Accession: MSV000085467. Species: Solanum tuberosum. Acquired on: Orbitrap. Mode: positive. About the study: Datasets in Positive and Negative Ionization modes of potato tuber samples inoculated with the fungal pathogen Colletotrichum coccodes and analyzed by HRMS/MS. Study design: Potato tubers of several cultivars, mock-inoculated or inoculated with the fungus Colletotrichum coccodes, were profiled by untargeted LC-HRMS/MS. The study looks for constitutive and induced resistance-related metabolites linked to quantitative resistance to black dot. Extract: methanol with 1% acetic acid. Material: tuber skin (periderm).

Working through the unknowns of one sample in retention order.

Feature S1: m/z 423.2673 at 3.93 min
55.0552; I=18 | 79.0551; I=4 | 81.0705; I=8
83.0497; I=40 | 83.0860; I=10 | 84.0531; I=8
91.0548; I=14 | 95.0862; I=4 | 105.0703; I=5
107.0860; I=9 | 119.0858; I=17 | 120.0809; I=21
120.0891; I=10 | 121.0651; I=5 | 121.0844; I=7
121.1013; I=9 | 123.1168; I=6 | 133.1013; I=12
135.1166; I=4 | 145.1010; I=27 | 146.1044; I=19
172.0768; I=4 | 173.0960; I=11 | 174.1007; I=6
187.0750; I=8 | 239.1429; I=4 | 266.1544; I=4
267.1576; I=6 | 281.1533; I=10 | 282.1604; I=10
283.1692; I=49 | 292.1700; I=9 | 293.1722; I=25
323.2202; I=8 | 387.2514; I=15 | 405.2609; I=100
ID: Low-mass fragments fit 145.1010 C11H13+, 133.1013 C10H13+, 123.1168 C9H15+, 121.1013 C9H13+, 120.0809 C8H10N+, 119.0858 C9H11+, 107.0860 C8H11+, 105.0703 C8H9+, 91.0548 C7H7+, 83.0860 C6H11+, 83.0497 C5H7O+, 81.0705 C6H9+. Possible markers: 120.0809 (phenylalanine immonium).

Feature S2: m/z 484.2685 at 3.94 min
81.0704; I=18 C6H9+ | 85.0654; I=11 C5H9O+ | 91.0547; I=79 C7H7+
93.0702; I=14 C7H9+ | 95.0859; I=11 C7H11+ | 105.0702; I=13 C8H9+
107.0856; I=16 C8H11+ | 117.0703; I=8 C9H9+ | 119.0856; I=32 C9H11+
120.0809; I=76 C8H10N+ | 121.0650; I=23 C8H9O+ | 121.1016; I=9 C9H13+
123.0806; I=12 C8H11O+ | 131.0853; I=10 C10H11+ | 133.1013; I=8 C10H13+
145.1010; I=22 C11H13+ | 172.0753; I=12 C11H10NO+ | 174.0910; I=14 C11H12NO+
187.1481; I=26 C14H19+ | 195.1165; I=7 C15H15+ | 198.0910; I=9 C13H12NO+
200.1069; I=18 C13H14NO+ | 207.1166; I=11 C16H15+ | 212.1066; I=8 C14H14NO+
226.1222; I=13 | 236.1070; I=18 C16H14NO+ | 240.1378; I=9
252.1384; I=8 C17H18NO+ | 266.1533; I=17 | 268.1693; I=8 C18H22NO+
322.2153; I=7 | 334.2160; I=26 C23H28NO+ | 348.1942; I=8
352.2263; I=100 C20H32O5+• | 390.2063; I=18 C25H28NO3+ (C3H10O3 lost) | 408.2164; I=99 C25H30NO4+ (C3H8O2 lost)
ID: Ion C28H38NO6+, likely [M+H]+ of C28H37NO6; structure open. (p = 0.84)

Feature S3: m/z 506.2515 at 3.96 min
91.9631; I=5 | 140.1873; I=2 | 224.7610; I=2
240.0979; I=3 | 240.1808; I=2 | 283.1525; I=3
339.1434; I=7 | 374.2085; I=85 C23H29NNaO2+ | 412.1886; I=8
430.1986; I=100 C25H29NNaO4+ (C3H8O2 lost)
ID: Ion C28H37NNaO6+, likely [M+Na]+ of C28H37NO6; structure open. This ion alone may not settle the call. (p = 0.79)

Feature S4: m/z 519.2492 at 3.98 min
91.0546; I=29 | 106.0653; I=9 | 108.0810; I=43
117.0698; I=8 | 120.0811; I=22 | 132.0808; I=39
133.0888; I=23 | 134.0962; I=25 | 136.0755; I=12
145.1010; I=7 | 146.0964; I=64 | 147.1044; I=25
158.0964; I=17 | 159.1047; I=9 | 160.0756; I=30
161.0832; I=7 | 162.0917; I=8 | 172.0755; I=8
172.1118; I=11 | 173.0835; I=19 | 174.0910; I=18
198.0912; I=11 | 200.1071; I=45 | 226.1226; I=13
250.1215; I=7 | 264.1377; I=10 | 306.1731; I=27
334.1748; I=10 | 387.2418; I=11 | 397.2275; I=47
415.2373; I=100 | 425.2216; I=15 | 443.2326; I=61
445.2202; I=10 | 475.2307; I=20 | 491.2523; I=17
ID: Candidate ion formulas, none certain: C30H35N2O6+ (score 0.15, explains 92%). Low-mass fragments fit 172.1118 C12H14N+, 158.0964 C11H12N+, 146.0964 C10H12N+, 145.1010 C11H13+, 134.0962 C9H12N+, 132.0808 C9H10N+, 120.0811 C8H10N+, 117.0698 C9H9+, 108.0810 C7H10N+, 106.0653 C7H8N+, 91.0546 C7H7+. Possible markers: 120.0811 (phenylalanine immonium), 91.0546 (benzyl or tropylium).

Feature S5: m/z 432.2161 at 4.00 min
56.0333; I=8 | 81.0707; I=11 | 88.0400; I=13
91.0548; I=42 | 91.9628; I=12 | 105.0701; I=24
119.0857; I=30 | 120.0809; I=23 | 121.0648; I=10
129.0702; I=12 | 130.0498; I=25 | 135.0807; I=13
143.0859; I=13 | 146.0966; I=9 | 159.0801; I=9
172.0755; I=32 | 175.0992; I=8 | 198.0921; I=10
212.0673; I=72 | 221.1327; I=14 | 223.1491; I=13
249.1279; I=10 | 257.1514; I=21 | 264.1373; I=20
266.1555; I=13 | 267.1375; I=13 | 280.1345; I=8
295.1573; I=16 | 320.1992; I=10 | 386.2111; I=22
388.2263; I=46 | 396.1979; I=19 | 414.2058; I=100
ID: Candidate ion formulas, none certain: C19H34N3O6S+ (score 0.74, explains 91%). Top candidate: [M+H]+ of C19H33N3O6S. Assuming C19H34N3O6S+: peaks explained: 414.2058 C19H32N3O5S+, 388.2263 C18H34N3O4S+, 386.2111 C18H32N3O4S+, 295.1573 C13H27O5S+, 264.1373 C10H22N3O3S+, 223.1491 C17H19+, 212.0673 C8H10N3O4+, 172.0755 C11H10NO+, 159.0801 C11H11O+, 146.0966 C10H12N+, 143.0859 C11H11+, 135.0807 C9H11O+, 130.0498 C5H8NO3+, 129.0702 C10H9+, 121.0648 C8H9O+, 120.0809 C8H10N+, 119.0857 C9H11+, 105.0701 C8H9+, 91.0548 C7H7+, 88.0400 C3H6NO2+, 81.0707 C6H9+. Precursor loses H2O to 414.2058, CO2 to 388.2263, CH2O2 to 386.2111.

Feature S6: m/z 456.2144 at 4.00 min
57.0319; I=3 | 81.0705; I=4 C6H9+ | 91.0547; I=26 C7H7+
93.0702; I=6 C7H9+ | 94.0307; I=4 | 95.0858; I=11 C7H11+
105.0701; I=6 C8H9+ | 107.0858; I=10 C8H11+ | 109.1015; I=6 C8H13+
117.0702; I=30 C9H9+ | 121.1012; I=8 C9H13+ | 134.0963; I=8 C9H12N+
145.1015; I=3 C11H13+ | 147.1163; I=5 C11H15+ | 149.1319; I=4 C11H17+
152.1069; I=25 C9H14NO+ | 154.9880; I=3 | 176.1068; I=4 C11H14NO+
212.0676; I=37 | 227.1797; I=7 C17H23+ | 267.1361; I=4 C16H20NaO2+
287.1993; I=5 | 305.2107; I=4 | 378.3882; I=3
420.2892; I=6 | 438.2995; I=14 | 456.2140; I=100 C27H31NNaO4+ (precursor)
ID: Composition C27H31NNaO4+; not identified further. This ion alone may not settle the call. (p = 0.98)

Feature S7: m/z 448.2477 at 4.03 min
71.0498; I=3 C4H7O+ | 91.0548; I=15 C7H7+ | 93.0705; I=3 C7H9+
95.0858; I=4 C7H11+ | 99.0447; I=5 C5H7O2+ | 105.0702; I=10 C8H9+
107.0861; I=4 C8H11+ | 117.0701; I=7 C9H9+ | 119.0860; I=17 C9H11+
120.0809; I=29 C8H10N+ | 121.0650; I=6 C8H9O+ | 121.1015; I=3 C9H13+
127.0389; I=6 C6H7O3+ | 131.0853; I=4 C10H11+ | 133.1012; I=10 C10H13+
145.1010; I=60 C11H13+ | 158.9609; I=3 | 173.0960; I=34 C12H13O+
174.0916; I=10 C11H12NO+ | 175.1485; I=5 C13H19+ | 186.0918; I=5 C12H12NO+
200.1061; I=3 | 202.1221; I=4 | 221.1325; I=3 C17H17+
264.1381; I=3 C18H18NO+ | 266.1537; I=13 C18H20NO+ | 275.1402; I=3
278.1541; I=3 C19H20NO+ | 280.1689; I=6 | 292.1690; I=65
314.1717; I=5 | 322.2159; I=7 C22H28NO+ | 404.2579; I=18 C27H34NO2+ (CO2 lost)
412.2291; I=8 C28H30NO2+ (2 H2O lost) | 430.2372; I=39 C28H32NO3+ (H2O lost) | 448.2469; I=100 C28H34NO4+ (precursor)
ID: Composition C28H34NO4+; not identified further. (p = 1.00).
Possible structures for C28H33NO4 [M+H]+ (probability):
  arthriniumnin A, CC1=CCC(=O)OC23C(=O)NC(Cc4ccccc4)C2C(C)C(C)=CC3C=CCC(C)C1=O: 30%
  not listed: 70%

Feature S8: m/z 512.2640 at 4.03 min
91.0548; I=48 C7H7+ | 93.0702; I=11 C7H9+ | 105.0704; I=18 C8H9+
107.0857; I=12 C8H11+ | 117.0699; I=14 C9H9+ | 119.0856; I=39 C9H11+
120.0809; I=70 C8H10N+ | 121.0648; I=17 C8H9O+ | 131.0855; I=12 C10H11+
133.1011; I=18 C10H13+ | 143.0854; I=12 C11H11+ | 145.1011; I=85 C11H13+
157.1011; I=8 C12H13+ | 171.1168; I=8 C13H15+ | 172.0749; I=22
173.0959; I=35 C12H13O+ | 174.0913; I=20 C11H12NO+ | 204.1022; I=8 C12H14NO2+
209.1327; I=14 C16H17+ | 220.1250; I=8 | 227.1430; I=17 C16H19O+
235.1475; I=31 | 252.1378; I=23 C17H18NO+ | 253.1573; I=13
254.1544; I=9 C17H20NO+ | 263.1427; I=12 C19H19O+ | 266.1527; I=27 C15H22O4+•
280.1690; I=9 | 292.1692; I=79 C20H22NO+ | 296.1629; I=9
374.2097; I=24 C22H30O5+• | 382.2151; I=11 C24H30O4+• | 392.2203; I=21 C22H32O6+•
400.2262; I=58 C24H32O5+• | 418.2371; I=100 C27H32NO3+ (C2H6O4 lost) | 436.2477; I=62 C27H34NO4+ (C2H4O3 lost)
ID: Ion C29H38NO7+, likely [M+H]+ of C29H37NO7; structure open. Likely class: Isoindoles and derivatives. (p = 0.84)

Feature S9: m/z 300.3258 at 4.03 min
55.0551; I=10 C4H7+ | 57.0708; I=8 C4H9+ | 60.0816; I=54 C3H10N+
69.0706; I=17 C5H9+ | 83.0862; I=15 C6H11+ | 91.0544; I=15
97.1014; I=17 C7H13+ | 120.0805; I=7 | 137.9487; I=7
150.9496; I=10 | 166.8948; I=7 | 169.2206; I=7
260.9417; I=7 | 300.3254; I=100 C19H42NO+ (precursor)
ID: Ion C19H42NO+, likely [M]+ of C19H42NO; structure open. (p = 0.80)

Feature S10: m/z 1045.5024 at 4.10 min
128.1445; I=3 | 276.9151; I=3 | 316.1665; I=6
323.1496; I=5 C17H23O6+ | 372.1903; I=5 | 414.2032; I=57 C25H29NNaO3+
458.2295; I=100 C27H33NNaO4+ | 534.2457; I=99
ID: Ion C58H74N2NaO14+, likely [2M+Na]+ of C29H37NO7; structure open. This ion alone may not settle the call. (p = 0.78)

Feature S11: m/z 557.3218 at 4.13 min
91.0546; I=29 C7H7+ | 105.0703; I=8 C8H9+ | 117.0704; I=6 C9H9+
119.0860; I=22 C9H11+ | 120.0808; I=45 C8H10N+ | 121.0649; I=16 C8H9O+
123.0805; I=8 C8H11O+ | 133.1011; I=11 C10H13+ | 145.1010; I=45 C11H13+
147.0804; I=6 C10H11O+ | 172.0752; I=9 C11H10NO+ | 173.0960; I=21 C12H13O+
173.1328; I=6 C13H17+ | 174.0910; I=11 C11H12NO+ | 195.1167; I=6 C15H15+
200.1073; I=7 C13H14NO+ | 209.1329; I=9 C16H17+ | 227.1423; I=10
235.1475; I=27 | 252.1382; I=15 C17H18NO+ | 253.1582; I=10
254.1535; I=8 C17H20NO+ | 263.1435; I=5 C19H19O+ | 266.1541; I=19 C18H20NO+
278.1541; I=6 C19H20NO+ | 292.1690; I=62 | 294.1489; I=6 C19H20NO2+
372.2320; I=7 | 374.2111; I=24 C22H30O5+• | 382.2158; I=19 C24H30O4+•
392.2219; I=19 C25H30NO3+ | 400.2263; I=42 C24H32O5+• | 418.2369; I=100 C24H34O6+•
436.2480; I=81 C27H34NO4+ | 494.2510; I=6 | 512.2634; I=30 C29H38NO7+ (C2H7N lost)
ID: Ion C31H45N2O7+, likely [M+NH4]+ of C31H41NO7; structure open. (p = 0.85)

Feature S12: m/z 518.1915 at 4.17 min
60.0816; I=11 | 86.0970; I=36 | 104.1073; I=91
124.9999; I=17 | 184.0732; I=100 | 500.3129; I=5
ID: Low-mass fragments fit 104.1073 C5H14NO+, 86.0970 C5H12N+, 60.0816 C3H10N+. Possible markers: 104.1073 (choline).

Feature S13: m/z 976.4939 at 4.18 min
91.0548; I=15 C7H7+ | 93.0703; I=4 C7H9+ | 105.0702; I=5 C8H9+
107.0859; I=4 C8H11+ | 109.0651; I=3 | 117.0702; I=3
119.0855; I=11 C9H11+ | 120.0810; I=29 C8H10N+ | 121.0645; I=8 C8H9O+
131.0855; I=5 C10H11+ | 133.1013; I=4 | 143.0854; I=4 C11H11+
145.1010; I=33 C11H13+ | 147.1169; I=4 C11H15+ | 159.0803; I=3
172.0755; I=3 | 173.0960; I=23 C12H13O+ | 173.1324; I=4
174.0915; I=10 C11H12NO+ | 186.0917; I=3 | 195.1167; I=4
197.1322; I=2 | 200.1067; I=4 | 220.1252; I=3
225.1631; I=3 | 235.1481; I=13 C18H19+ | 253.1587; I=7 C18H21O+
263.1434; I=4 C19H19O+ | 266.1534; I=13 | 280.1695; I=7 C19H22NO+
292.1693; I=52 C20H22NO+ | 372.2327; I=3 | 382.2177; I=5
400.2268; I=19 C27H30NO2+ | 418.2370; I=100 C27H32NO3+ | 480.2383; I=12 C28H34NO6+
ID: Ion C56H70N3O12+, likely [2M+NH4]+ of C28H33NO6; structure open. This ion alone may not settle the call. (p = 0.86)

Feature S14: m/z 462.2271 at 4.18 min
53.0591; I=3 | 69.0340; I=4 C4H5O+ | 91.0548; I=28 C7H7+
93.0704; I=5 C7H9+ | 105.0701; I=12 C8H9+ | 107.0856; I=5 C8H11+
109.0649; I=5 C7H9O+ | 117.0702; I=15 C9H9+ | 119.0857; I=14 C9H11+
120.0809; I=41 C8H10N+ | 130.0782; I=5 | 131.0857; I=8 C10H11+
133.1011; I=8 C10H13+ | 135.0807; I=4 C9H11O+ | 139.0754; I=5 C8H11O2+
143.0852; I=5 C11H11+ | 145.1011; I=99 C11H13+ | 159.0801; I=6 C11H11O+
171.1169; I=6 C13H15+ | 173.0959; I=53 C12H13O+ | 173.1333; I=9 C13H17+
174.0913; I=10 C11H12NO+ | 189.1864; I=4 | 195.1147; I=4
200.1070; I=10 C13H14NO+ | 253.1587; I=8 C18H21O+ | 266.1542; I=4 C18H20NO+
278.1550; I=4 C19H20NO+ | 280.1700; I=8 C19H22NO+ | 292.1691; I=100 C20H22NO+
320.2001; I=4 | 356.1071; I=4 | 356.1757; I=4
382.2150; I=5 | 400.2253; I=18 | 418.2372; I=84 C27H32NO3+ (CO2 lost)
ID: Ion C28H32NO5+, likely [M+H]+ of C28H31NO5; structure open. (p = 0.81)

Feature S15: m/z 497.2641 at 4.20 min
69.0343; I=5 C4H5O+ | 91.0547; I=29 C7H7+ | 93.0703; I=10 C7H9+
95.0859; I=4 C7H11+ | 105.0701; I=7 C8H9+ | 107.0860; I=5 C8H11+
117.0702; I=8 C9H9+ | 119.0858; I=19 C9H11+ | 120.0809; I=55 C8H10N+
121.0647; I=16 C8H9O+ | 130.0774; I=4 | 131.0852; I=10 C10H11+
133.1013; I=12 C10H13+ | 143.0852; I=6 C11H11+ | 145.1011; I=55 C11H13+
146.0598; I=5 C9H8NO+ | 147.1169; I=5 C11H15+ | 159.0806; I=6 C11H11O+
173.0962; I=31 C12H13O+ | 173.1324; I=8 C13H17+ | 174.0908; I=13
195.1169; I=5 C15H15+ | 200.1073; I=6 C13H14NO+ | 220.1244; I=6
225.1632; I=6 | 235.1476; I=17 | 240.1372; I=4
253.1583; I=9 C18H21O+ | 263.1433; I=6 C19H19O+ | 266.1533; I=16
278.1538; I=4 C19H20NO+ | 280.1703; I=7 C19H22NO+ | 292.1692; I=59 C20H22NO+
382.2140; I=9 | 400.2277; I=25 C27H30NO2+ (CH7NO4 lost) | 418.2374; I=100 C27H32NO3+ (CH5NO3 lost)
ID: Ion formula probably C28H37N2O6+. This ion alone may not settle the call. (p = 0.83)

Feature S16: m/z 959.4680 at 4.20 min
91.0547; I=23 C7H7+ | 93.0703; I=6 C7H9+ | 105.0702; I=7 C8H9+
107.0859; I=5 C8H11+ | 109.0649; I=4 C7H9O+ | 117.0700; I=7 C9H9+
119.0857; I=17 C9H11+ | 120.0810; I=40 C8H10N+ | 121.0647; I=10 C8H9O+
131.0854; I=6 C10H11+ | 133.1010; I=7 C10H13+ | 143.0855; I=4
145.1011; I=50 C11H13+ | 146.0596; I=4 | 147.0797; I=4
147.1166; I=6 C11H15+ | 159.0805; I=5 C11H11O+ | 162.0911; I=3
173.0960; I=25 C12H13O+ | 173.1325; I=6 C13H17+ | 174.0915; I=11 C11H12NO+
175.0993; I=4 | 195.1166; I=5 C15H15+ | 200.1072; I=5 C13H14NO+
225.1631; I=5 | 235.1480; I=15 C18H19+ | 253.1579; I=8
263.1430; I=4 C19H19O+ | 266.1531; I=14 C15H22O4+• | 280.1687; I=6
292.1693; I=57 C20H22NO+ | 372.2303; I=4 | 375.2309; I=3
382.2151; I=4 | 400.2267; I=22 C27H30NO2+ | 418.2370; I=100 C27H32NO3+
ID: Ion C56H67N2O12+, likely [2M+H]+ of C28H33NO6; structure open. This ion alone may not settle the call. (p = 0.81)
